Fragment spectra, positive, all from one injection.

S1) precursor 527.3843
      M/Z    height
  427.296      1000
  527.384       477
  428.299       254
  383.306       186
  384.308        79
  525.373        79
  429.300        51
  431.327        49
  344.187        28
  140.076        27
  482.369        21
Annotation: Candidate ion formulas, none certain: C32H51N2O4+ (83% of fragment height). Observed at 8.8 min.

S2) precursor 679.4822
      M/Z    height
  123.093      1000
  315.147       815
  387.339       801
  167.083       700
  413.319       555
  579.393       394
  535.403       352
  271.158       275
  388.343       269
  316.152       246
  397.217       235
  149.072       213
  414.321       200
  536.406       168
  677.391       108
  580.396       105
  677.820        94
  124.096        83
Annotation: Fragments with one fitting formula: 123.093 C7H11N2+. Observed at 8.9 min.

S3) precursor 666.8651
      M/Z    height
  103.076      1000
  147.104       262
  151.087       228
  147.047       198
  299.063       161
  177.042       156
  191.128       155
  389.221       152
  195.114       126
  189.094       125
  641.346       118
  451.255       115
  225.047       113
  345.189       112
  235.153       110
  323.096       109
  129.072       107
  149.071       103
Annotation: Not annotated. Observed at 8.7 min.

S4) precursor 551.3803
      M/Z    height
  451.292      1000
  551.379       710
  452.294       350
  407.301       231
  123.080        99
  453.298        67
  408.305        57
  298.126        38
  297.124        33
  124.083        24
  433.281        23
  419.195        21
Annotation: Candidate ion formulas, none certain: C27H56N2O7P+ (90% of fragment height). Observed at 8.5 min.

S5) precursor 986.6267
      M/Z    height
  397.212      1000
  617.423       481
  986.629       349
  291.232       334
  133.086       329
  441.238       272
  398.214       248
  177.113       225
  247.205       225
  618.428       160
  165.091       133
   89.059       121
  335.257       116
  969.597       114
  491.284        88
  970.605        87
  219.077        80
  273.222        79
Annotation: Neutral losses: NH3 to 969.597. Fragments with one fitting formula: 89.059 C4H9O2+. Observed at 9.2 min.

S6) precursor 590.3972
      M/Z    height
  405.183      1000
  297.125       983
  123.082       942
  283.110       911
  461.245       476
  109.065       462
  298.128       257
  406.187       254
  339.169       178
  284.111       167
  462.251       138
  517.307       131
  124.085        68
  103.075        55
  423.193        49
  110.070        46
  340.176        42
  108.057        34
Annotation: Candidate ion formulas, none certain: C29H56N3O9+ (89% of fragment height). Observed at 8.8 min.

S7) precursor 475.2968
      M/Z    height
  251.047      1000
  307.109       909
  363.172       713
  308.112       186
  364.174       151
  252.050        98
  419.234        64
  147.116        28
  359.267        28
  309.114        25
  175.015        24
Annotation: Fragment formulas: 419.234 C24H36O4P+, 363.172 C20H28O4P+, 307.109 C16H20O4P+. Ion C28H44O4P+, likely [M+H]+ of C28H43O4P; structure open. Class: Organic phosphoric acids and derivatives. Observed at 8.2 min.
Possible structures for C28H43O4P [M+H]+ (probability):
- bis(2,4-ditert-butylphenyl) hydrogen phosphate, CC(C)(C)c1ccc(OP(=O)(O)Oc2ccc(C(C)(C)C)cc2C(C)(C)C)c(C(C)(C)C)c1 (0.30)
- bis(2,6-ditert-butylphenyl) hydrogen phosphate, CC(C)(C)c1cccc(C(C)(C)C)c1OP(=O)(O)Oc1c(C(C)(C)C)cccc1C(C)(C)C (0.07)
- CC(C)(C)CC(C)(C)c1ccc(OP(=O)(O)Oc2ccc(C(C)(C)CC(C)(C)C)cc2)cc1 (0.04)
- bis(3,5-ditert-butylphenyl) hydrogen phosphate, CC(C)(C)c1cc(OP(=O)(O)Oc2cc(C(C)(C)C)cc(C(C)(C)C)c2)cc(C(C)(C)C)c1 (0.03)
- not listed (0.56)

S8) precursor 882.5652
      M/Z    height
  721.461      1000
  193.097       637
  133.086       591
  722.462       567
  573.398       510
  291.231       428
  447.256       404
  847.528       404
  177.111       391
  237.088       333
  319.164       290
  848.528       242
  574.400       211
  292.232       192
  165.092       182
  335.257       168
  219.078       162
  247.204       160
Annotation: Neutral losses: H2O + NH3 to 847.528. Observed at 8.0 min.

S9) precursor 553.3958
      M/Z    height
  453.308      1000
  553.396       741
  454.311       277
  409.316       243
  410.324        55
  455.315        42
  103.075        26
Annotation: Ion C32H54N2NaO4+, likely [M+Na]+ of C32H54N2O4; structure open. This ion alone may not settle the call. Observed at 9.0 min.

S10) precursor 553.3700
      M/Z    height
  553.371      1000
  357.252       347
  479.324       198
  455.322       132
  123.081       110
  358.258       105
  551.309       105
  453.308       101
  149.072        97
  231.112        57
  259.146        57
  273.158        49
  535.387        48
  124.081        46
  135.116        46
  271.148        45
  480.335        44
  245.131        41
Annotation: Not annotated. Observed at 9.1 min.

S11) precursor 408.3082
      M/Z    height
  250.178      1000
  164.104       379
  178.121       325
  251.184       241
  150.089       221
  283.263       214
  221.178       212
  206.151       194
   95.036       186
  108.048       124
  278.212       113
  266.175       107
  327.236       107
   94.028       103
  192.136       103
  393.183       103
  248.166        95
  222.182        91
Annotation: Candidate ion formulas, none certain: C24H42NO4+ (79% of fragment height). If C24H42NO4+: main product ions: 283.263 C18H35O2+, 278.212 C17H28NO2+, 266.175 C15H24NO3+, 250.178 C15H24NO2+, 178.121 C11H16NO+, 95.036 C2H7O4+. Observed at 8.6 min.

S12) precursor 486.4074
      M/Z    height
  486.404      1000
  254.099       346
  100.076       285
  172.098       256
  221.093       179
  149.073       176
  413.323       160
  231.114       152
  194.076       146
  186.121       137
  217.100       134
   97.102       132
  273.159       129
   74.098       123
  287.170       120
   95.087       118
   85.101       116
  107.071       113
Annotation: Fragments with one fitting formula: 97.102 C7H13+, 95.087 C7H11+, 85.101 C6H13+, 74.098 C4H12N+. Observed at 9.0 min.

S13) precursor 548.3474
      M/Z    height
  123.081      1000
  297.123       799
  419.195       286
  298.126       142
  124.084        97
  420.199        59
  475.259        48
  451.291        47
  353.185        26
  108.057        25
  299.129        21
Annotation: Main product ions: 297.123 C17H17N2O3+, 123.081 C8H11O+. Tentative composition C33H46N3O4+. Observed at 8.5 min.

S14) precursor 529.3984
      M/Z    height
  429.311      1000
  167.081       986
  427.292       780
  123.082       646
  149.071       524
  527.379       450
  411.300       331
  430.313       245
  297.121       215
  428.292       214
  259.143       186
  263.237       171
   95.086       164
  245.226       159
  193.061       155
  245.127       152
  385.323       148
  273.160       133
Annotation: Candidate ion formulas, none certain: C32H53N2O4+ (90% of fragment height). Fragments with one fitting formula: 123.082 C8H11O+. Observed at 8.5 min.

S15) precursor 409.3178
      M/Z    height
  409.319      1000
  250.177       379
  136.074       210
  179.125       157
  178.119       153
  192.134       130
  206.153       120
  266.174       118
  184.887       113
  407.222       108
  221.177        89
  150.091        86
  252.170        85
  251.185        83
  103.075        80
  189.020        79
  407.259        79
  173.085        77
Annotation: The ion is C25H42N2NaO+. This ion alone may not settle the call. Observed at 8.6 min.

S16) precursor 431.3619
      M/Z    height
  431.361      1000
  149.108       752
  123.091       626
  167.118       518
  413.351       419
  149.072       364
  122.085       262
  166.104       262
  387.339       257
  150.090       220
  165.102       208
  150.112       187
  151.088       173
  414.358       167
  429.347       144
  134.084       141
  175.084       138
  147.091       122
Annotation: Assigned ions: 413.351 C27H45N2O+, 387.339 C25H43N2O+, 167.118 C9H15N2O+, 149.108 C9H13N2+, 149.072 C8H9N2O+, 123.091 C7H11N2+. Tentative composition C27H47N2O2+. Observed at 8.5 min.

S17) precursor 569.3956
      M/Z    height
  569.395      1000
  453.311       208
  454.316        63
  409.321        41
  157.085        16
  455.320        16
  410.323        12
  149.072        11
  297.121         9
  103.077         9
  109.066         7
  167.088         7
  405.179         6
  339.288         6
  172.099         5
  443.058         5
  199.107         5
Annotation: Candidate ion formulas, none certain: C34H53N2O5+ (93% of fragment height). Observed at 8.7 min.

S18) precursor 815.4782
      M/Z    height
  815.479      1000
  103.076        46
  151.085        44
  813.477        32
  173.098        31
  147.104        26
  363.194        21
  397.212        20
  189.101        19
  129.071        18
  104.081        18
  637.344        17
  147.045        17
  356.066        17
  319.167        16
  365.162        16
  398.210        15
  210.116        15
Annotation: Fragments with one fitting formula: 129.071 C10H9+. Observed at 9.2 min.

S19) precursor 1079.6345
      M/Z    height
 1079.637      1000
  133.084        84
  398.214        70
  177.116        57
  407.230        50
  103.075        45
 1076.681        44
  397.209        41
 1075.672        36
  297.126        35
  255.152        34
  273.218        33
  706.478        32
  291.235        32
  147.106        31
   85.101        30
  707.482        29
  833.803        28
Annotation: Fragments with one fitting formula: 85.101 C6H13+. Observed at 9.1 min.

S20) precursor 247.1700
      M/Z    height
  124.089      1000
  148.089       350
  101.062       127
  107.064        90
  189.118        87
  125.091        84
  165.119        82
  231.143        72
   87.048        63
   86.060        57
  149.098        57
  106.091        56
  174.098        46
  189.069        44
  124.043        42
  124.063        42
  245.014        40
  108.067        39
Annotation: Tentative composition C16H23O2+. Observed at 8.9 min.

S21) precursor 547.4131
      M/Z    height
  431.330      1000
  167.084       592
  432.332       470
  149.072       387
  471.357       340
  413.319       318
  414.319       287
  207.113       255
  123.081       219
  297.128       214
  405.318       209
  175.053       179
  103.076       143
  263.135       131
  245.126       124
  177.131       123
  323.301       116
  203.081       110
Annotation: Candidate ion formulas, none certain: C29H59N2O5S+ (93% of fragment height). Observed at 8.8 min.

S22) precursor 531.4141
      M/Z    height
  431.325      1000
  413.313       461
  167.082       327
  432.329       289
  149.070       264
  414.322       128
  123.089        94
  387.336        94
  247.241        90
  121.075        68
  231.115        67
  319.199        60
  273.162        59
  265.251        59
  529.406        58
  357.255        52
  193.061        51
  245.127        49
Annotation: Fragment formulas: 431.325 C26H43N2O3+, 413.313 C26H41N2O2+, 387.336 C25H43N2O+, 247.241 C18H31+, 167.082 C8H11N2O2+, 149.070 C8H9N2O+. Ion C32H55N2O4+, likely [M+H]+ of C32H54N2O4; structure open. Observed at 9.0 min.

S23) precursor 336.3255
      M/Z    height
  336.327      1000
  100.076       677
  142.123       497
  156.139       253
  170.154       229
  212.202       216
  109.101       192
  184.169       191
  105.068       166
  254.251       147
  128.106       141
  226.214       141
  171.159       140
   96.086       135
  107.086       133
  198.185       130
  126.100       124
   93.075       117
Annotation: Fragment formulas: 142.123 C8H16NO+, 100.076 C5H10NO+. Ion C22H42NO+, likely [M+H]+ of C22H41NO; structure open. Observed at 9.0 min.
Possible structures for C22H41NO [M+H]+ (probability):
- N-butyloctadeca-9,12-dienamide, CCCCCC=CCC=CCCCCCCCC(=O)NCCCC (0.20)
- N-pentylheptadeca-9,12-dienamide, CCCCC=CCC=CCCCCCCCC(=O)NCCCCC (0.15)
- N-[(9Z,12Z)-octadeca-9,12-dienyl]butanamide, CCCCCC=CCC=CCCCCCCCCNC(=O)CCC (0.11)
- not listed (0.54)

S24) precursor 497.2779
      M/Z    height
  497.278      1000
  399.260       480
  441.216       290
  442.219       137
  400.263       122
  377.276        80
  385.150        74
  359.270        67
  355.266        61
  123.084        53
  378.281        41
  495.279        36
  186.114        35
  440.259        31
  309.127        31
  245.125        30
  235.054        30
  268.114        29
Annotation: Tentative composition C28H43NaO4P+. This ion alone may not settle the call. Observed at 8.2 min.

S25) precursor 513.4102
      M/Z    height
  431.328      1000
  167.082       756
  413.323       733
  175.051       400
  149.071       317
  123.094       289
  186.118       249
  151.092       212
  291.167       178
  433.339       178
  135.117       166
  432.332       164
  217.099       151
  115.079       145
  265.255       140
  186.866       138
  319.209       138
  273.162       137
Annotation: Tentative composition C32H53N2O3+. This ion alone may not settle the call. Observed at 8.9 min.

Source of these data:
Acquired on: maXis
This injection: run type: blank; method: C18 reversed phase, positive mode, LC-MS/MS, maXis Impact
Title: Swab background analysis of catchall buccal swabs
